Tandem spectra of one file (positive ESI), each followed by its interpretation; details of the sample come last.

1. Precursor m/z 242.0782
84.0446 / 6.6 C4H6NO+, 86.0239 / 2.4, 87.0079 / 2.5, 88.0395 / 31.8 C3H6NO2+, 100.0388 / 2.0, 107.0493 / 1.8, 110.0242 / 3.0, 110.0715 / 6.0 C5H8N3+, 128.0344 / 21.9 C5H6NO3+, 130.0500 / 16.1 C5H8NO3+, 138.0550 / 6.3 C7H8NO2+, 146.0454 / 6.5 C5H8NO4+, 156.0293 / 45.0 C6H6NO4+, 156.0766 / 11.4 C6H10N3O2+, 174.0399 / 100.0 C6H8NO5+, 224.0671 / 7.8 C9H10N3O4+, 224.0894 / 1.7, 242.0774 / 9.6 precursor
-> Likely formula C9H11N3O5 ([M+H]+, ion C9H12N3O5+). Likely class: Carboxylic acids and derivatives. (p = 0.86). tR 33 s.

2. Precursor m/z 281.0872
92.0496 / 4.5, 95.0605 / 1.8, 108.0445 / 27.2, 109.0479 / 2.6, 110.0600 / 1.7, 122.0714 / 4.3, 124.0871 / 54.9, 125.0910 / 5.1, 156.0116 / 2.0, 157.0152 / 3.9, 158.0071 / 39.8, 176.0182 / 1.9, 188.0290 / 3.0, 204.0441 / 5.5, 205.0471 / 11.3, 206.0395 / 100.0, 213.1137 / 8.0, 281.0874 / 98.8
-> Fragments with one fitting formula: 124.0871 C6H10N3+, 108.0445 C6H6NO+. Formula: undetermined. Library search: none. tR 121 s.

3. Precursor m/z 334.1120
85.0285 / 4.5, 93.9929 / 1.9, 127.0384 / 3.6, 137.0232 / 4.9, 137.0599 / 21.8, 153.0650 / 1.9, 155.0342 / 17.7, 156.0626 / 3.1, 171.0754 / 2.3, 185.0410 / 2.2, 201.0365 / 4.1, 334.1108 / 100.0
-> Fragments with one fitting formula: 155.0342 C7H7O4+, 85.0285 C4H5O2+. Formula: undetermined. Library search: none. tR 33 s.

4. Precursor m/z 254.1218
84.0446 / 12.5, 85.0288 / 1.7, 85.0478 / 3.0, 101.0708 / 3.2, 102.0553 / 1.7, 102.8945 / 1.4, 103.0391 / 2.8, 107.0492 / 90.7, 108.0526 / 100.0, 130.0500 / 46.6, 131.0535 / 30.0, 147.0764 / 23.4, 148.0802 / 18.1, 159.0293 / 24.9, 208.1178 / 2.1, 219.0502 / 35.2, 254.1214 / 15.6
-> Likely formula C12H16N2O4 ([M+H]+, ion C12H17N2O4+). Likely class: Carboxylic acids and derivatives. The selected precursor is its M+1 isotope peak. (p = 0.87). tR 36 s.

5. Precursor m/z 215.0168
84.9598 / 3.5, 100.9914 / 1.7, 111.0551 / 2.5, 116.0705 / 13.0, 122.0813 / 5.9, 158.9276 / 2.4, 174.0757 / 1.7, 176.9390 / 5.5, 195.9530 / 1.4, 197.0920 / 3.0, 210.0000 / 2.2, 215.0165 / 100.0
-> Reads as inorganic or metal-containing ion. A better scan would help confirm this. (p = 0.78). tR 31 s.

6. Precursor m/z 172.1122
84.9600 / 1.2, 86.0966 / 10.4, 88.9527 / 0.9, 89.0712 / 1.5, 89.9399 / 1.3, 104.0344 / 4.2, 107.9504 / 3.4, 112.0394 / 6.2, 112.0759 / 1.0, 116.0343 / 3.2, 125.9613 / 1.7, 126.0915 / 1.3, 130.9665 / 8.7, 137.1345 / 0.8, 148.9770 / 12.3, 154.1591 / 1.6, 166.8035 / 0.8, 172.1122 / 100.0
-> Reads as inorganic or metal-containing ion. A better scan would help confirm this. (p = 0.78). tR 115 s.

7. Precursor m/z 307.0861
93.0336 / 3.6 C6H5O+, 95.0603 / 0.8, 96.0684 / 1.1, 108.0446 / 2.8 C6H6NO+, 120.0446 / 7.5 C7H6NO+ from *c1ccc(NC=O)cc1, 122.0714 / 3.3 C6H8N3+ from *Nc1nc(C)cc(C)n1, 123.0792 / 8.8 C6H9N3+•, 124.0871 / 31.3 C6H10N3+ from *Nc1nc(C)cc(C)n1, 125.0708 / 0.8, 136.0394 / 11.0 C7H6NO2+, 138.0548 / 1.5, 148.0508 / 6.7 C7H6N3O+, 184.0066 / 22.9 C7H6NO3S+ from *S(=O)(=O)c1ccc(NC=O)cc1, 204.0440 / 39.0 C6H10N3O3S+, 213.1137 / 1.3, 241.0863 / 1.1, 241.1092 / 16.6 C13H13N4O+, 307.0859 / 100.0 precursor
-> [M+H]+ of C13H14N4O3S, probably Cc1cc(C)nc(NS(=O)(=O)c2ccc(NC=O)cc2)n1. Likely class: Benzene and substituted derivatives. (p = 0.73). tR 118 s.
Structure candidates for C13H14N4O3S [M+H]+, most likely first: Cc1cc(C)nc(NS(=O)(=O)c2ccc(NC=O)cc2)n1: 0.73; other: 0.27

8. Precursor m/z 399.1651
75.0442 / 1.2, 85.0287 / 20.7 C4H5O2+, 91.9493 / 1.5, 97.0286 / 7.6 C5H5O2+, 97.1308 / 1.5, 103.0392 / 1.9, 103.0542 / 12.3 C8H7+, 109.0285 / 2.5, 127.0390 / 6.3 C6H7O3+, 131.0493 / 100.0 C9H7O+, 145.0495 / 5.9 C6H9O4+, 148.0520 / 19.9 C9H8O2+•, 161.0601 / 3.2, 163.0756 / 68.6 C10H11O2+, 201.0920 / 1.7, 237.1117 / 2.5, 399.1612 / 1.6 precursor
-> Tentatively COc1cc(C=CCO)ccc1OC(CO)COC1OC(CO)C(O)C(O)C1O or a related isomer (C19H28O10, [M+H-H2O]+). (p = 0.51). tR 108 s.
Structure candidates for C19H28O10 [M+H-H2O]+, most likely first: COc1cc(C=CCO)ccc1OC(CO)COC1OC(CO)C(O)C(O)C1O: 0.14; COc1cc(C=CCOC(CO)COC2OC(CO)C(O)C(O)C2O)ccc1O: 0.04; other: 0.82

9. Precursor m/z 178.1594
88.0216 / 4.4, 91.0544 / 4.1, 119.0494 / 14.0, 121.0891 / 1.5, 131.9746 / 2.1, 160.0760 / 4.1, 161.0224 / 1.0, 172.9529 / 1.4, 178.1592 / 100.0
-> Tentative composition C12H20N+. tR 115 s.

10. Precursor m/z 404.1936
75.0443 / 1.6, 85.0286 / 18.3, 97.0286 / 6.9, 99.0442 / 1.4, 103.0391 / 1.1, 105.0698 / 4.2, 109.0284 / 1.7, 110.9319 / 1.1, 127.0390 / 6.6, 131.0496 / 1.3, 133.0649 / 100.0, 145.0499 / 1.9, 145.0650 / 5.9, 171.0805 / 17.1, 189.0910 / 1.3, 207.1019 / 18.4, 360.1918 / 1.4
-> Fragments with one fitting formula: 127.0390 C6H7O3+, 97.0286 C5H5O2+, 85.0286 C4H5O2+. Tentative formulas, best first: C18H30NO9+ 0.11. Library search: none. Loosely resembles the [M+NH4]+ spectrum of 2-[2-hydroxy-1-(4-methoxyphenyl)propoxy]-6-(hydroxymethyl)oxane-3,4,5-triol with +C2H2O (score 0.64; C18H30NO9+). tR 103 s.

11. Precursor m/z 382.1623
84.0447 / 24.5 C4H6NO+, 85.0287 / 2.7, 88.0759 / 3.8, 90.0552 / 10.7 C3H8NO2+, 101.0710 / 3.9, 107.0493 / 100.0 C7H7O+, 124.0761 / 2.4, 128.1625 / 2.1, 130.0501 / 81.4 C5H8NO3+, 147.0766 / 46.9 C5H11N2O3+, 184.0971 / 2.4, 202.1079 / 10.1 C9H16NO4+, 207.1133 / 8.7 C11H15N2O2+, 220.1186 / 29.4 C9H18NO5+, 236.0929 / 4.9 C12H14NO4+, 241.0828 / 2.7, 253.1185 / 40.9 C12H17N2O4+, 382.1637 / 9.0 precursor
-> Tentative composition C17H24N3O7+. (p = 0.75). tR 34 s.

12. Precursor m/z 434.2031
85.0287 / 6.5 C4H5O2+, 103.0545 / 6.3 C8H7+, 119.0493 / 6.2 C8H7O+, 121.0648 / 5.3 C8H9O+, 123.0438 / 1.8, 131.0493 / 100.0 C9H7O+, 137.0597 / 13.2 C8H9O2+, 138.0675 / 5.1, 148.0519 / 7.9, 151.0753 / 6.3 C9H11O2+, 161.0600 / 5.0 C10H9O2+, 163.0756 / 97.1 C10H11O2+, 166.0626 / 15.8 C9H10O3+•, 179.0704 / 5.5 C10H11O3+, 181.0862 / 39.7 C10H13O3+, 219.1021 / 6.1 C13H15O3+, 237.1124 / 16.3 C13H17O4+, 255.1229 / 45.1 C13H19O5+
-> Tentatively COc1cc(C=CCO)ccc1OC(CO)COC1OC(CO)C(O)C(O)C1O or a related isomer (C19H28O10, [M+NH4]+). (p = 0.52). tR 106 s.
Structure candidates for C19H28O10 [M+NH4]+, most likely first: COc1cc(C=CCO)ccc1OC(CO)COC1OC(CO)C(O)C(O)C1O: 0.28; COc1cc(C=CCOC(CO)COC2OC(CO)C(O)C(O)C2O)ccc1O: 0.13; other: 0.59

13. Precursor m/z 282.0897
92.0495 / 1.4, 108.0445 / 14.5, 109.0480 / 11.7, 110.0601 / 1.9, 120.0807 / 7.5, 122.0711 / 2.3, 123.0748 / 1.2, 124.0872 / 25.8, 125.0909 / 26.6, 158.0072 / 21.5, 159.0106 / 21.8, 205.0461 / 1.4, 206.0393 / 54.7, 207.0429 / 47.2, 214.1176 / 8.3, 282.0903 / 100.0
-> Fragments with one fitting formula: 124.0872 C6H10N3+, 120.0807 C8H10N+, 108.0445 C6H6NO+. Formula: undetermined. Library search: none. tR 120 s.

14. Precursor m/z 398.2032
81.0339 / 5.3 C5H5O+, 85.0286 / 100.0 C4H5O2+, 87.0447 / 4.9 C4H7O2+, 97.0285 / 87.2 C5H5O2+, 109.0284 / 9.0 C6H5O2+, 115.0391 / 43.5 C5H7O3+, 119.0857 / 4.3 C9H11+, 127.0391 / 53.1 C6H7O3+, 133.0496 / 53.1 C5H9O4+, 145.0499 / 91.2 C6H9O4+, 163.0603 / 25.4 C6H11O5+, 199.0589 / 5.2, 201.1122 / 16.4 C10H17O4+, 214.2094 / 4.4, 223.0603 / 7.9, 231.1226 / 5.8 C11H19O5+, 241.0710 / 14.9, 259.0809 / 18.2
-> Tentatively C=C(C)CCOC1OC(COC2OCC(O)C(O)C2O)C(O)C(O)C1O or a related isomer (C16H28O10, [M+NH4]+). Likely class: Fatty Acyls. (p = 0.52). tR 107 s.
Structure candidates for C16H28O10 [M+NH4]+, most likely first: C=C(C)CCOC1OC(COC2OCC(O)C(O)C2O)C(O)C(O)C1O: 0.08; C=C(C)CCOC1OC(COC2OC(CO)C(O)C2O)C(O)C(O)C1O: 0.05; CCC=CCOC1OC(COC2OCC(O)C(O)C2O)C(O)C(O)C1O: 0.05; other: 0.82

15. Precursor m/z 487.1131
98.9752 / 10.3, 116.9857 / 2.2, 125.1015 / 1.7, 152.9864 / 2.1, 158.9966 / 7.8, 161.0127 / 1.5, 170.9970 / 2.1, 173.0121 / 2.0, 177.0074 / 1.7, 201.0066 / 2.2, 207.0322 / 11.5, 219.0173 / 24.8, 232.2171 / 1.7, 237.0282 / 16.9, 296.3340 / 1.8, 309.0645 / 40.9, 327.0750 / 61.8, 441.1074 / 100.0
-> Reads as metal adduct ion. (p = 0.55). tR 111 s.

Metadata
Sample origin: Cucumis melo
Mass spectrometer: Q Exactive
Treatment: Pseudomonas 1606
Material: stem 5
Dataset: bacterized plants
MassIVE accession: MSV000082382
